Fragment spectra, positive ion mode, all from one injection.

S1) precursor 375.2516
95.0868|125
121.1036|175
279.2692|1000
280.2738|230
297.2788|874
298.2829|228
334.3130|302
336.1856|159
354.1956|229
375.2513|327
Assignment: Small ions: 95.0868 C7H11+. Formula: undetermined. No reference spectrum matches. Retention time: 12.6 min.

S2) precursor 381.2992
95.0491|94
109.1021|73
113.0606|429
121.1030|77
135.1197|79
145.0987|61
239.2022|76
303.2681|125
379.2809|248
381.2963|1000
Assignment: Small ions: 113.0606 C6H9O2+, 109.1021 C8H13+. Formula: undetermined. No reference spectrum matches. Retention time: 12.4 min.

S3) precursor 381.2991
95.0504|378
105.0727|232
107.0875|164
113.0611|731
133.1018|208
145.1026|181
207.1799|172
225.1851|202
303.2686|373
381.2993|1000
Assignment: Small ions: 145.1026 C11H13+, 133.1018 C10H13+, 113.0611 C6H9O2+, 95.0504 C6H7O+. Candidate ion formulas, none certain: C23H41O4+, score 0.35. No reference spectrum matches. Retention time: 12.3 min.

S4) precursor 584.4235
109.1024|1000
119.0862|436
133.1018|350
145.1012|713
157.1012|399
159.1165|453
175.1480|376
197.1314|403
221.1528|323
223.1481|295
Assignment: Small ions: 157.1012 C12H13+, 145.1012 C11H13+, 133.1018 C10H13+, 119.0862 C9H11+, 109.1024 C8H13+. Formula: undetermined. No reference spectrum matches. Retention time: 12.8 min.

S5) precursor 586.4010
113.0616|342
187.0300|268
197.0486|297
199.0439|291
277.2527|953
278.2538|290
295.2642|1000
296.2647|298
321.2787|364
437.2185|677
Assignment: Formula: undetermined. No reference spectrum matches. Retention time: 12.1 min.

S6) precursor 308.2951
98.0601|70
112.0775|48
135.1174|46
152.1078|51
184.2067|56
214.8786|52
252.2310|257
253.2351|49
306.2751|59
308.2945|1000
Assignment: Ion formula probably C20H38NO+. Retention time: 12.5 min.

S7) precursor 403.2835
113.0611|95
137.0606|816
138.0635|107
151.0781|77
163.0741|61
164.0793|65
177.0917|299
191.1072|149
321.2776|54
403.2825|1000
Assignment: Small ions: 113.0611 C6H9O2+. Formula: undetermined. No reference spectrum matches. Retention time: 12.4 min.

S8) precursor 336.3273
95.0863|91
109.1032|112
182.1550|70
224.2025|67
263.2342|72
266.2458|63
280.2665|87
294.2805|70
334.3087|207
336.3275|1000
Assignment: Losses from the precursor: C3H6 to 294.2805, C4H8 to 280.2665. Small ions: 95.0863 C7H11+. Formula: undetermined. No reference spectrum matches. Retention time: 12.9 min.

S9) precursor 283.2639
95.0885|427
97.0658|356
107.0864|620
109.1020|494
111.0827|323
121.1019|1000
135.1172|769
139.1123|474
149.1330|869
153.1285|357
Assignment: Ion C18H35O2+, likely [M+H]+ of C18H34O2; structure open. Confidence 0.84. Retention time: 12.6 min.
Annotated peaks: 97.0658 C6H9O+; 107.0864 C8H11+; 109.1020 C8H13+; 121.1019 C9H13+; 135.1172 C10H15+; 139.1123 C9H15O+; 149.1330 C11H17+; 153.1285 C10H17O+

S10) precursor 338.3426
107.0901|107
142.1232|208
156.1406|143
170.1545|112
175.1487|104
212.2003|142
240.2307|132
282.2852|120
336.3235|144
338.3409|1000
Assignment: Ion C22H44NO+, likely [M+H]+ of C22H43NO; structure open. Retention time: 13.1 min.

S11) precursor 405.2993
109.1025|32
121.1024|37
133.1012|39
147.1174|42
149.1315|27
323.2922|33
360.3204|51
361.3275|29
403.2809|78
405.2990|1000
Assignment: Ion formula probably C25H41O4+. A better scan would help confirm this. Retention time: 12.6 min.

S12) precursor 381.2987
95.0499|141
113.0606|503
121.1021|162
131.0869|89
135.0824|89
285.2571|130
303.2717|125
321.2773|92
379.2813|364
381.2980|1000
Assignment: Losses from the precursor: C2H4O2 to 321.2773. Small ions: 131.0869 C10H11+, 121.1021 C9H13+, 113.0606 C6H9O2+, 95.0499 C6H7O+. Formula: undetermined. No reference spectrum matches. Retention time: 12.4 min.

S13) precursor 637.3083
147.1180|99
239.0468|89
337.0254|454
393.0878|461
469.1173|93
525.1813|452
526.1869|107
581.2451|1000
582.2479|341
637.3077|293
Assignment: Ion formula probably C33H51O8P2+. Confidence 0.58. Retention time: 12.3 min.
Annotated peaks: 147.1180 C11H15+; 393.0878 C15H23O8P2+; 469.1173 C21H27O8P2+; 525.1813 C25H35O8P2+; 581.2451 C29H43O8P2+ (C4H8 lost); 637.3077 C33H51O8P2+ (precursor)
Chance of each structure for C33H50O8P2 [M+H]+: CC(C)(C)c1ccc(OP2(=O)OCC3(CO2)COP(=O)(Oc2ccc(C(C)(C)C)cc2C(C)(C)C)OC3)c(C(C)(C)C)c1, p=47%; not listed, p=53%

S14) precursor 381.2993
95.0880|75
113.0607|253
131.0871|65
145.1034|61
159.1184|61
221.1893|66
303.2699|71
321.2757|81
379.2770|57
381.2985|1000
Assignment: Small ions: 159.1184 C12H15+, 131.0871 C10H11+, 113.0607 C6H9O2+. Formula: undetermined. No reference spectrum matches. Retention time: 12.4 min.

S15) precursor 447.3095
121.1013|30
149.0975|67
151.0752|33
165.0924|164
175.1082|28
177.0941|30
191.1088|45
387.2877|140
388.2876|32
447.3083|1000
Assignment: Losses from the precursor: C2H4O2 to 387.2877. Small ions: 149.0975 C10H13O+, 121.1013 C9H13+. Formula: undetermined. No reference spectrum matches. Retention time: 12.5 min.

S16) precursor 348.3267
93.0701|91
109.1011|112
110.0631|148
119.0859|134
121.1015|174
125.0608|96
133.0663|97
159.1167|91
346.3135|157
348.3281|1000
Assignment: Ion formula probably C23H42NO+. Retention time: 12.9 min.

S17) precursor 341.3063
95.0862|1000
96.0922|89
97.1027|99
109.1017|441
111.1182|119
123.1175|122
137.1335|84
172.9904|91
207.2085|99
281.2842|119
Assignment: Ion C21H41O3+, likely [M+H]+ of C21H40O3; structure open. Confidence 0.77. Retention time: 12.3 min.
Annotated peaks: 95.0862 C7H11+; 97.1027 C7H13+; 109.1017 C8H13+; 111.1182 C8H15+; 123.1175 C9H15+; 137.1335 C10H17+; 281.2842 C19H37O+ (C2H4O2 lost)

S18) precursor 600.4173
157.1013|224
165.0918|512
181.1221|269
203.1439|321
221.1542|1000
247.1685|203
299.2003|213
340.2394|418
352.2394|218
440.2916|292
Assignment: Small ions: 157.1013 C12H13+. Formula: undetermined. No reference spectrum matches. Retention time: 12.7 min.

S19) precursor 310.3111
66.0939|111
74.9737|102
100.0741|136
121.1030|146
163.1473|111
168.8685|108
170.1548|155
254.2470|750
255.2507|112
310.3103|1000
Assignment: Formula: undetermined. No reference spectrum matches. Retention time: 12.7 min.

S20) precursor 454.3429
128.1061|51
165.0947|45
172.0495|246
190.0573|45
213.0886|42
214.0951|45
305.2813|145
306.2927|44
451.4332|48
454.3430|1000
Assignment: Formula: undetermined. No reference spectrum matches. Retention time: 12.7 min.

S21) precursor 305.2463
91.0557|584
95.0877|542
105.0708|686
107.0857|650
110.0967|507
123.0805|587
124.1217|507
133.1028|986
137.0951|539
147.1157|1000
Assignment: Composition C18H34NaO2+; not identified further. This ion alone may not settle the call. Much of the strong signal is not assigned to this ion. Retention time: 12.6 min.

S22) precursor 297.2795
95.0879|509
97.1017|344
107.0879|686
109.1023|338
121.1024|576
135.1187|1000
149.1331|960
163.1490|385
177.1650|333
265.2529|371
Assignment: Losses from the precursor: CH4O to 265.2529. Small ions: 109.1023 C8H13+, 97.1017 C7H13+. Formula: undetermined. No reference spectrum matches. Retention time: 12.2 min.

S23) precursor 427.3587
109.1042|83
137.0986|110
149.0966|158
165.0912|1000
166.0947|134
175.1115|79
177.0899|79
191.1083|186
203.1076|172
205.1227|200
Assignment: Ion formula probably C29H47O2+. Confidence 0.64. Retention time: 12.2 min.
Annotated peaks: 149.0966 C10H13O+; 165.0912 C10H13O2+; 175.1115 C12H15O+; 191.1083 C12H15O2+; 203.1076 C13H15O2+; 205.1227 C13H17O2+
Chance of each structure for C29H46O2 [M+H]+: CC(C)=CCCC(C)=CCCC(C)CCCC1(C)CCc2c(C)c(O)c(C)c(C)c2O1, p=50%; not listed, p=50%

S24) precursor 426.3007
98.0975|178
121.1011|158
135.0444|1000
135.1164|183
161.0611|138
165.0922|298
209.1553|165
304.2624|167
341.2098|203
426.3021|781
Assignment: Ion formula probably C27H40NO3+. Confidence 0.74. Retention time: 12.7 min.
Annotated peaks: 98.0975 C6H12N+; 121.1011 C9H13+; 135.0444 C8H7O2+; 135.1164 C10H15+; 161.0611 C10H9O2+; 165.0922 C10H13O2+; 209.1553 C13H21O2+; 426.3021 C27H40NO3+ (precursor)

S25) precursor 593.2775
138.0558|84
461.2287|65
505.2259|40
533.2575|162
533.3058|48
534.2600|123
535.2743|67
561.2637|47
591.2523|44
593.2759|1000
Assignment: Ion formula probably C35H37N4O5+. Retention time: 12.3 min.

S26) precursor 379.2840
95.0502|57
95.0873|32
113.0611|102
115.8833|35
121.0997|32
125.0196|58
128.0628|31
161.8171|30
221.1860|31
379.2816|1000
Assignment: Small ions: 113.0611 C6H9O2+, 95.0502 C6H7O+. Formula: undetermined. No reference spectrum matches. Retention time: 12.5 min.

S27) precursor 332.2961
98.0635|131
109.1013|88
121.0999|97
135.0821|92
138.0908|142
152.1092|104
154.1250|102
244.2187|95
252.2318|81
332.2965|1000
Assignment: Ion formula probably C22H38NO+. Retention time: 12.9 min.

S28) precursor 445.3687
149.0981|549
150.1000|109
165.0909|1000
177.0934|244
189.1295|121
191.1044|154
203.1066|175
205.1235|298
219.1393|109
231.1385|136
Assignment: Composition C29H49O3+; not identified further. Likely class: Prenol lipids. A better scan would help confirm this. Confidence 0.98. Retention time: 12.2 min.
Annotated peaks: 165.0909 C10H13O2+; 189.1295 C13H17O+; 203.1066 C13H15O2+; 205.1235 C13H17O2+; 219.1393 C14H19O2+; 231.1385 C15H19O2+
Chance of each structure for C29H48O3 [M+H]+: Cc1c(C)c2c(c(C)c1O)CC(=O)C(C)(CCCC(C)CCCC(C)CCCC(C)C)O2, p=8%; Cc1c(C)c2c(c(C)c1O)CCC(C)(CCCC(C)CCCC(C)CCCC1(C)CO1)O2 (in silico), p=6%; Cc1c(C)c2c(c(C)c1O)CCC(C)(CCCC(C)CCCC(C)CCC1OC1(C)C)O2 (in silico), p=3%; not listed, p=83%

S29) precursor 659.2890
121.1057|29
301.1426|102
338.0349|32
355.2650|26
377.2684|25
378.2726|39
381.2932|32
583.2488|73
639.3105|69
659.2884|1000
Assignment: Formula: undetermined. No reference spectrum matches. Retention time: 12.3 min.

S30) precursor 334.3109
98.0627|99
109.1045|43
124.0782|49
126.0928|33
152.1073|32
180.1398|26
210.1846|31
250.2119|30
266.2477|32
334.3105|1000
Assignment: Ion formula probably C22H40NO+. Retention time: 13.0 min.

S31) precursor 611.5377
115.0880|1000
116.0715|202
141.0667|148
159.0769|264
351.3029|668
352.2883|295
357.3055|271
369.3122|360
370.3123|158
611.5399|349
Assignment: Ion C36H71N2O5+, likely [M+H]+ of C36H70N2O5; structure open. Likely class: Carboxylic acids and derivatives. Confidence 0.93. Retention time: 12.9 min.
Annotated peaks: 115.0880 C5H11N2O+; 116.0715 C5H10NO2+; 141.0667 C6H9N2O2+; 159.0769 C6H11N2O3+; 351.3029 C21H39N2O2+; 352.2883 C21H38NO3+; 369.3122 C21H41N2O3+; 611.5399 C36H71N2O5+ (precursor)
Chance of each structure for C36H70N2O5 [M+H]+: CCCCCCCCCCCCCC(CC(=O)NC(CCCN)C(=O)O)OC(=O)CCCCCCCCCCCC(C)C (in silico), p=8%; CCCCCCCCCCCCCCC(=O)OC(CCCCCCCCCCCCC)CC(=O)NC(CCCN)C(=O)O (in silico), p=3%; CC(C)CCCCCCCCCCCC(=O)OC(CCCCCCCCCCC(C)C)CC(=O)NC(CCCN)C(=O)O (in silico), p=3%; not listed, p=86%

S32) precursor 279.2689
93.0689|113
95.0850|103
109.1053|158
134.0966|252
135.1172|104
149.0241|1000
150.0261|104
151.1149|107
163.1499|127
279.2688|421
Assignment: Ion formula probably C19H35O+. Much of the strong signal is not assigned to this ion. Retention time: 12.4 min.

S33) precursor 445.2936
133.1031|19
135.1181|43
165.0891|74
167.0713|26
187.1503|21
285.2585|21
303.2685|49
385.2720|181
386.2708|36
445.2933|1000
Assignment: Ion formula probably C25H42NaO5+. Confidence 0.59. Retention time: 12.8 min.
Annotated peaks: 135.1181 C10H15+; 165.0891 C8H14NaO2+; 167.0713 C9H11O3+; 187.1503 C14H19+; 385.2720 C23H38NaO3+ (C2H4O2 lost); 445.2933 C25H42NaO5+ (precursor)

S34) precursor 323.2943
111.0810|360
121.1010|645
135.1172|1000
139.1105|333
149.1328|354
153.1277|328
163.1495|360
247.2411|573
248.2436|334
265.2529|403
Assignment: Composition C21H39O2+; not identified further. Retention time: 12.7 min.

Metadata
Sample origin: Homo sapiens
MS platform: maXis
Study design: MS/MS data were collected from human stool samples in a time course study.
Material: stool
Method: maXis instrument, MS/MS
Project: Human Stool Study from Human Stool
Keywords: Human, Time Course, Stool
